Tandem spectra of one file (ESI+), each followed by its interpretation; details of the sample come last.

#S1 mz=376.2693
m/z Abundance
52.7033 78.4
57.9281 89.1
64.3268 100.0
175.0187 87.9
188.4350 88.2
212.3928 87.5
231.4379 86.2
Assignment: The ion is C19H38NO6+. A better scan would help confirm this. Some main peaks are unassigned, so the spectrum may be mixed. The spectrum may be mixed. Observed at 7.6 min. CE 30.

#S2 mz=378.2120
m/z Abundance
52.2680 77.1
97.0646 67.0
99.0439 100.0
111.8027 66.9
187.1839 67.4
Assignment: Best ion formula, uncertain: C17H32NO8+. A better scan would help confirm this. Some main peaks are unassigned, so the spectrum may be mixed. Observed at 7.6 min. CE 30.

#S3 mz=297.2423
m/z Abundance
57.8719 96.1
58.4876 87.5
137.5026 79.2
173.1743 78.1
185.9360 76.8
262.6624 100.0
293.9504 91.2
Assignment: Best ion formula, uncertain: C18H33O3+. A better scan would help confirm this. Some main peaks are unassigned, so the spectrum may be mixed. The spectrum may be mixed. Observed at 7.6 min. CE 30.

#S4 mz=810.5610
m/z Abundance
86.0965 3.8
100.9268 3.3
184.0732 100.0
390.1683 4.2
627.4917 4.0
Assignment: Best ion formula, uncertain: C43H82NNaO9P+. Class: Glycerophospholipids. This ion alone may not settle the call. Confidence 0.69. Observed at 7.6 min. CE 30.

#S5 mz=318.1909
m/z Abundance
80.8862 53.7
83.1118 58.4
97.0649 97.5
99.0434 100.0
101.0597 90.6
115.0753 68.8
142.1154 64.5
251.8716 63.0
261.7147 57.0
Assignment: Best ion formula, uncertain: C15H28NO6+. Confidence 0.59. Observed at 7.6 min. CE 30.
Assigned peaks: 115.0753 C6H11O2+ | 101.0597 C5H9O2+ | 99.0434 C5H7O2+ | 97.0649 C6H9O+

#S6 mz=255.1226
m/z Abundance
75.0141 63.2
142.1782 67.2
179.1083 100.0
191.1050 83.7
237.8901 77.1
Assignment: The ion is C13H19O5+. This ion alone may not settle the call. Some main peaks are unassigned, so the spectrum may be mixed. The spectrum may be mixed. Observed at 7.6 min. CE 30.

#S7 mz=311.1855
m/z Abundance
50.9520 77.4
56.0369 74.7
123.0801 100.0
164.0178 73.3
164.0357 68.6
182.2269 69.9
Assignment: Best ion formula, uncertain: C17H27O5+. This ion alone may not settle the call. Some main peaks are unassigned, so the spectrum may be mixed. The spectrum may be mixed. Observed at 7.6 min. CE 30.

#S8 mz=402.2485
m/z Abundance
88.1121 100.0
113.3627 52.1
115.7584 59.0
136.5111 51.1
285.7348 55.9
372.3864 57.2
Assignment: Best ion formula, uncertain: C20H36NO7+. This ion alone may not settle the call. Some main peaks are unassigned, so the spectrum may be mixed. Observed at 7.6 min. CE 30.

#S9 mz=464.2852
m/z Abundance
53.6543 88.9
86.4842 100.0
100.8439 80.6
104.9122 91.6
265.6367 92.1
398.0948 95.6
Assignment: Best ion formula, uncertain: C22H42NO9+. This ion alone may not settle the call. Some main peaks are unassigned, so the spectrum may be mixed. Observed at 7.6 min. CE 30.

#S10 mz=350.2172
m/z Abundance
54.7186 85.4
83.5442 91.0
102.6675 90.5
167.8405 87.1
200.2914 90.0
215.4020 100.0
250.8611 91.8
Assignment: Best ion formula, uncertain: C16H32NO7+. This ion alone may not settle the call. Some main peaks are unassigned, so the spectrum may be mixed. Observed at 7.6 min. CE 30.

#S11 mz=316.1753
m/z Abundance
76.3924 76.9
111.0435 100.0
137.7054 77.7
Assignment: Best ion formula, uncertain: C15H26NO6+. A better scan would help confirm this. The spectrum may be mixed. Observed at 7.6 min. CE 30.

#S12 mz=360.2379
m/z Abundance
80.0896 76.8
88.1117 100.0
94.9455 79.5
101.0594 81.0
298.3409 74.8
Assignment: Best ion formula, uncertain: C18H34NO6+. A better scan would help confirm this. Some main peaks are unassigned, so the spectrum may be mixed. The spectrum may be mixed. Observed at 7.6 min. CE 30.

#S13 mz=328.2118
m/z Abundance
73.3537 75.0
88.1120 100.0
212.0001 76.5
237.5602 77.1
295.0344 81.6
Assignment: Best ion formula, uncertain: C17H30NO5+. A better scan would help confirm this. Some main peaks are unassigned, so the spectrum may be mixed. The spectrum may be mixed. Observed at 7.6 min. CE 30.

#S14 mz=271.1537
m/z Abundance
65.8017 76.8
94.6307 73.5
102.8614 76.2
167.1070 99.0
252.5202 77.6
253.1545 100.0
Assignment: Best ion formula, uncertain: C14H23O5+. This ion alone may not settle the call. Some main peaks are unassigned, so the spectrum may be mixed. The spectrum may be mixed. Observed at 7.6 min. CE 30.

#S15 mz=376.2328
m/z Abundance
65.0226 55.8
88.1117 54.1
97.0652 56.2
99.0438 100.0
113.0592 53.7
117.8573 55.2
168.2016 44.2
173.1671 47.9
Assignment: Best ion formula, uncertain: C18H34NO7+. Confidence 0.75. Observed at 7.6 min. CE 30.
Assigned peaks: 113.0592 C6H9O2+ | 99.0438 C5H7O2+ | 97.0652 C6H9O+ | 88.1117 C5H14N+ | 65.0226 CH5O3+

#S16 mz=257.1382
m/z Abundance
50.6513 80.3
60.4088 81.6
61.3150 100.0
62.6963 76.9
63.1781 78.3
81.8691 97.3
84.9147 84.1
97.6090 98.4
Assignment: Best ion formula, uncertain: C13H21O5+. This ion alone may not settle the call. Some main peaks are unassigned, so the spectrum may be mixed. Observed at 7.6 min. CE 30.

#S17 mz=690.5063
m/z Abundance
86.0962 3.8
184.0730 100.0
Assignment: The ion is C37H73NO8P+. Class: Glycerophospholipids. Confidence 0.99. Observed at 7.6 min. CE 30.
Assigned peaks: 184.0730 C5H15NO4P+

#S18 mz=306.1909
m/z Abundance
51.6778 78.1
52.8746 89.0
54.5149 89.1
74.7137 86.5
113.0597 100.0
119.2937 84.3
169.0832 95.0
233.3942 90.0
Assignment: Best ion formula, uncertain: C14H28NO6+. A better scan would help confirm this. Some main peaks are unassigned, so the spectrum may be mixed. Observed at 7.6 min. CE 30.

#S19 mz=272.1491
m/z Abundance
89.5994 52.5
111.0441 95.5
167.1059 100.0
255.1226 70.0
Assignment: Likely formula C13H18O5 ([M+NH4]+, ion C13H22NO5+). Confidence 0.93. Observed at 7.6 min. CE 30.
Assigned peaks: 255.1226 C13H19O5+ | 167.1059 C10H15O2+ | 111.0441 C6H7O2+

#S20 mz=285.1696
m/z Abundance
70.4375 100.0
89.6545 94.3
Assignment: Best ion formula, uncertain: C15H25O5+. This ion alone may not settle the call. Some main peaks are unassigned, so the spectrum may be mixed. Observed at 7.6 min. CE 30.

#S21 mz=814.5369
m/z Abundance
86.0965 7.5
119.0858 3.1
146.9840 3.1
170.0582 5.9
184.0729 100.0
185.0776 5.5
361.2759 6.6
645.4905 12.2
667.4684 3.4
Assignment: Best ion formula, uncertain: C47H77NO8P+. The spectrum may be mixed. Observed at 7.6 min. CE 30.
Assigned peaks: 645.4905 C46H63NO+• | 184.0729 C5H15NO4P+ | 170.0582 C4H13NO4P+ | 86.0965 C5H12N+

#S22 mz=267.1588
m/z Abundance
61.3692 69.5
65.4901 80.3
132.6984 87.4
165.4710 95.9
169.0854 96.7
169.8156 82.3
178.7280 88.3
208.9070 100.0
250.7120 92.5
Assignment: The ion is C15H23O4+. A better scan would help confirm this. Some main peaks are unassigned, so the spectrum may be mixed. Observed at 7.6 min. CE 30.

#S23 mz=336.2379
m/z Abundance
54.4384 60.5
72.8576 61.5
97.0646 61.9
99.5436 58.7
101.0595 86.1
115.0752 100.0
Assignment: The ion is C16H34NO6+. Confidence 0.99. The spectrum may be mixed. Observed at 7.6 min. CE 30.
Assigned peaks: 115.0752 C6H11O2+ | 101.0595 C5H9O2+ | 97.0646 C6H9O+

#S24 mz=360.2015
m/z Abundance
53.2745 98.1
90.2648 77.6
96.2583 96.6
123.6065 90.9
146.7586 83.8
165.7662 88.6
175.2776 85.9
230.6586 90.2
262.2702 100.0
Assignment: Best ion formula, uncertain: C17H30NO7+. This ion alone may not settle the call. Some main peaks are unassigned, so the spectrum may be mixed. The spectrum may be mixed. Observed at 7.6 min. CE 30.

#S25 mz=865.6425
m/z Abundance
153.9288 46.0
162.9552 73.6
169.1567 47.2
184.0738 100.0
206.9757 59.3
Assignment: Probably PE 44:6, C49H86NO8P, as [M+NH4]+. Observed at 7.6 min. CE 30.

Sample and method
Organism or sample type: Caenorhabditis elegans
MS platform: Thermo Orbitrap ID-X Tribrid
Time: day 1 adult
Medium: NGM plates with OP50, 51 mM NaCl
Material: whole worms (day 1 adults)
Method: positive mode lipidomics, C18
Genotype: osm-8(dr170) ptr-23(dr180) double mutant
Sample metadata: sample source: C.Elegans tissue
Project: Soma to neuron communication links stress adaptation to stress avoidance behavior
